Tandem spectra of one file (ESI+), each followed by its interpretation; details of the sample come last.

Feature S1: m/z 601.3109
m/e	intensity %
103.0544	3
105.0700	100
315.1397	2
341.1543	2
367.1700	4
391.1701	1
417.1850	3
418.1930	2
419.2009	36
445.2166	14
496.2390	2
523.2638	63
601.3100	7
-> Formula candidates: C44H41O2+ (100% of fragment height). Precursor loses C6H6 to 523.2638. Low-mass fragments fit 105.0700 C8H9+. Retention 8.3 min.

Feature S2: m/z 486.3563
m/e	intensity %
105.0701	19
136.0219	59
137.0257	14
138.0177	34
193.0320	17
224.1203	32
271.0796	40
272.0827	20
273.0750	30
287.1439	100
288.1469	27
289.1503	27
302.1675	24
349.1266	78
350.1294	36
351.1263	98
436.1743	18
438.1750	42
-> Low-mass fragments fit 105.0701 C8H9+. Retention 6.1 min.

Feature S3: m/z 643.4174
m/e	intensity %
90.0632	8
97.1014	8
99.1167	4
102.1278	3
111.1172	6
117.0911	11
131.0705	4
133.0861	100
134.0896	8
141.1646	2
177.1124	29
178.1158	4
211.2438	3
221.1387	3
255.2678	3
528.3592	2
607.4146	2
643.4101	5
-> Formula candidates: C33H59N2O10+ (72% of fragment height). Low-mass fragments fit 133.0861 C6H13O3+, 117.0911 C6H13O2+, 111.1172 C8H15+, 97.1014 C7H13+. Often a marker: 133.0861 (polyethylene glycol unit); isomers are possible. Retention 7.3 min.

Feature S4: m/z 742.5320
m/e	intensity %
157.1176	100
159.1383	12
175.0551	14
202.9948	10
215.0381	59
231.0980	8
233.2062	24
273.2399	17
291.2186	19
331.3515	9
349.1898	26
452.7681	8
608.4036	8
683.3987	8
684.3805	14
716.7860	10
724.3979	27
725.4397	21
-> Ion formula probably C37H76NO13+. A better scan would help confirm this. Some main peaks are unassigned, so the spectrum may be mixed. Retention 6.5 min.

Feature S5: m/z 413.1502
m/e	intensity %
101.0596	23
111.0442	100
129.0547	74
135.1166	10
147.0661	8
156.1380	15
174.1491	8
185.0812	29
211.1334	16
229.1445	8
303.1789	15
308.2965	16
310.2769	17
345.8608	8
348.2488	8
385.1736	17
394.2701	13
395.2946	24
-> Formula candidates: C25H21N2O4+ (61% of fragment height). Low-mass fragments fit 174.1491 C9H20NO2+, 135.1166 C10H15+, 129.0547 C6H9O3+, 111.0442 C6H7O2+, 101.0596 C5H9O2+. Retention 7.5 min.

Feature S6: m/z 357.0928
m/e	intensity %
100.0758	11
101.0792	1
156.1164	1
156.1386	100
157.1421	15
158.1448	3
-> Low-mass fragments fit 156.1386 C9H18NO+, 100.0758 C5H10NO+. Retention 7.5 min.

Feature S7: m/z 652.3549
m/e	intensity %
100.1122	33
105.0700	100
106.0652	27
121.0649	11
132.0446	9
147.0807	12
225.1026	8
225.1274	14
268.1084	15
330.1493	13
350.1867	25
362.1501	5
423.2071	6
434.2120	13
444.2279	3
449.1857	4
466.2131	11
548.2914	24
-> Low-mass fragments fit 121.0649 C8H9O+, 106.0652 C7H8N+, 105.0700 C8H9+, 100.1122 C6H14N+. Retention 7.8 min.

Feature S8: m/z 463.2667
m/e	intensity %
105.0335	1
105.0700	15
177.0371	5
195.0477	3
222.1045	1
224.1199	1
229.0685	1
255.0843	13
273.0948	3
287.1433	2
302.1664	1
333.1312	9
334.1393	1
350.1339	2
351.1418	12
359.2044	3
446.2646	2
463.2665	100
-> Ion formula probably C24H40NaO7+. (p = 0.51). Retention 7.9 min.

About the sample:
Organism: Homo sapiens
Acquired on: LTQ Orbitrap Velos
Preparation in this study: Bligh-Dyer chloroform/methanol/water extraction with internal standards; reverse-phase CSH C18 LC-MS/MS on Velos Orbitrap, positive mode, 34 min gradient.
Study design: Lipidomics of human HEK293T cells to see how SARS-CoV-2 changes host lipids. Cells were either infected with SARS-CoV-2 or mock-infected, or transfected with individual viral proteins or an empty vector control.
Material: cells
Time: 48 h
Strain: HEK293T
Treatment: viral protein NSP5 C145A mutant plasmid
Data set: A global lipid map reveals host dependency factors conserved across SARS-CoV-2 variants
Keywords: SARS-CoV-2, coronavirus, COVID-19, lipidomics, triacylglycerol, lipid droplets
